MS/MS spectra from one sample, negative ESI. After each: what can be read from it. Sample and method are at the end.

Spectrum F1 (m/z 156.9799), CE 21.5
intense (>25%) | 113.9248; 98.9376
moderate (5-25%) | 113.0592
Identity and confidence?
Reads as inorganic or metal-containing ion. tR 762 s.

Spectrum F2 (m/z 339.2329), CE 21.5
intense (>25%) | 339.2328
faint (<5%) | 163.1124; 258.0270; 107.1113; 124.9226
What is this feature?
Tentatively 2,2`-Methylenebis(6-tert-butyl-p-cresol), Cc1cc(Cc2cc(C)cc(C(C)(C)C)c2O)c(O)c(C(C)(C)C)c1 or a related isomer (C23H32O2, [M-H]-). Likely class: Benzene and substituted derivatives. tR 760 s.
Candidates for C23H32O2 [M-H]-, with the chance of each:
- 2,2`-Methylenebis(6-tert-butyl-p-cresol), Cc1cc(Cc2cc(C)cc(C(C)(C)C)c2O)c(O)c(C(C)(C)C)c1 0.41
- Cc1ccc(Cc2ccc(C)c(C(C)(C)C)c2O)c(O)c1C(C)(C)C 0.05
- Cc1cc(O)c(C(C)(C)C)cc1Cc1cc(C(C)(C)C)c(O)cc1C 0.03
- other 0.51
Peak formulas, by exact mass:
- 339.2328 precursor
- 163.1124 C11H15O-

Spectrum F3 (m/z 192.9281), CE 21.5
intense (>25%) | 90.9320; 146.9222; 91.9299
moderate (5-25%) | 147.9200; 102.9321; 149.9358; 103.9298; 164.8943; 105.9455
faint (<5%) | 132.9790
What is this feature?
Reads as inorganic or metal-containing ion. tR 760 s.

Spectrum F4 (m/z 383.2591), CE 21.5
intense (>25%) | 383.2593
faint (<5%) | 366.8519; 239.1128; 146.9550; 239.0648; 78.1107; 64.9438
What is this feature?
Composition C25H35O3-; not identified further. A better scan would help confirm this. tR 758 s.

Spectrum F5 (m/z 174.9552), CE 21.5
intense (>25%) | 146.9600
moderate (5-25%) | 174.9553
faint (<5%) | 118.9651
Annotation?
Reads as inorganic or metal-containing ion. tR 760 s.

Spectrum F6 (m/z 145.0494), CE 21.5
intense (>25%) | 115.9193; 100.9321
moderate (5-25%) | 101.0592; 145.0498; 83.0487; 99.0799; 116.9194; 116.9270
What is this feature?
Reads as inorganic or metal-containing ion. A better scan would help confirm this. The spectrum may be mixed. tR 760 s.

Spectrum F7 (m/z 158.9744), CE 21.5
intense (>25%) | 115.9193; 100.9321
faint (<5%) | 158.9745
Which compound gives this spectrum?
Reads as inorganic or metal-containing ion. tR 757 s.

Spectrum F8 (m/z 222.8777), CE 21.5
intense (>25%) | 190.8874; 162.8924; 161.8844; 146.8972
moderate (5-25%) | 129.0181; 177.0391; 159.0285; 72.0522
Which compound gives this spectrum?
Reads as inorganic or metal-containing ion. tR 761 s.

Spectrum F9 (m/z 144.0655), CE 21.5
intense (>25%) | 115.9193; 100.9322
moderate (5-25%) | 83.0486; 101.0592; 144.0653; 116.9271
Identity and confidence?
Reads as inorganic or metal-containing ion. tR 760 s.

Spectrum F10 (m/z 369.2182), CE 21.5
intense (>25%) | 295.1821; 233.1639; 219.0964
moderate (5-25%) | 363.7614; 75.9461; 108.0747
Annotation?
Ion formula probably C22H29N2O3-. A better scan would help confirm this. tR 762 s.

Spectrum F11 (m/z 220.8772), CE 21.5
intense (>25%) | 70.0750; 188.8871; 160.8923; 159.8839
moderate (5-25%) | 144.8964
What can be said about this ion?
Reads as inorganic or metal-containing ion. tR 759 s.

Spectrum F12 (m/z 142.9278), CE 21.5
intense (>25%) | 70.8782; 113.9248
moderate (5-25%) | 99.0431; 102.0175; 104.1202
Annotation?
Reads as inorganic or metal-containing ion. A better scan would help confirm this. The spectrum may be mixed. tR 761 s.

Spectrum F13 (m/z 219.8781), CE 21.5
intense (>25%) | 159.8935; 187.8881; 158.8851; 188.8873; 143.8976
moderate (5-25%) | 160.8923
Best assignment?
Reads as inorganic or metal-containing ion. tR 759 s.

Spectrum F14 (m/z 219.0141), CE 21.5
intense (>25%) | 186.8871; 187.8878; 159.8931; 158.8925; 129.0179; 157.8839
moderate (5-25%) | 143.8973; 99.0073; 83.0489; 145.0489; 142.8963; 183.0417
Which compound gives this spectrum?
Reads as inorganic or metal-containing ion. tR 762 s.

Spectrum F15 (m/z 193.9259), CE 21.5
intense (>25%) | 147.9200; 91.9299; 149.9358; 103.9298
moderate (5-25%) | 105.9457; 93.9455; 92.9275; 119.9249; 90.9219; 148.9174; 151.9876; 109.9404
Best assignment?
Reads as inorganic or metal-containing ion. tR 759 s.

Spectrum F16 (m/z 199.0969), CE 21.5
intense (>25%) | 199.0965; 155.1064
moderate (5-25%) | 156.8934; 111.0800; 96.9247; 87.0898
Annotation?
Ion formula probably C10H15O4-. May be an in-source fragment. tR 761 s.

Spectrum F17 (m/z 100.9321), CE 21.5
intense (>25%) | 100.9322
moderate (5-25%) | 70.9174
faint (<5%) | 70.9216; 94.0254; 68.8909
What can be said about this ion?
Reads as inorganic or metal-containing ion. tR 759 s.

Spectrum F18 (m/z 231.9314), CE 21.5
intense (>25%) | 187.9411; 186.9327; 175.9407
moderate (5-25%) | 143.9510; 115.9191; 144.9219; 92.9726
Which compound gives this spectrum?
Reads as inorganic or metal-containing ion. tR 760 s.

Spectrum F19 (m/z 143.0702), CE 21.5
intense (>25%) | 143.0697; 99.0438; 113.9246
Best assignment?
Reads as inorganic or metal-containing ion. A better scan would help confirm this. The spectrum may be mixed. tR 758 s.

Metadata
Species: Solanum lycopersicum
Mass spectrometer: Thermo Q Exactive Plus Orbitrap
Sample: material: roots; strain: Moneymaker; treatment: hypoxia (48 h waterlogging); extract: isopropanol/chloroform/methanol lipid extraction; method: C30 reversed phase, negative mode; chromatography: Reversed phase; Thermo Accucore C30 (150 x 2.1mm,2.6um)
Project: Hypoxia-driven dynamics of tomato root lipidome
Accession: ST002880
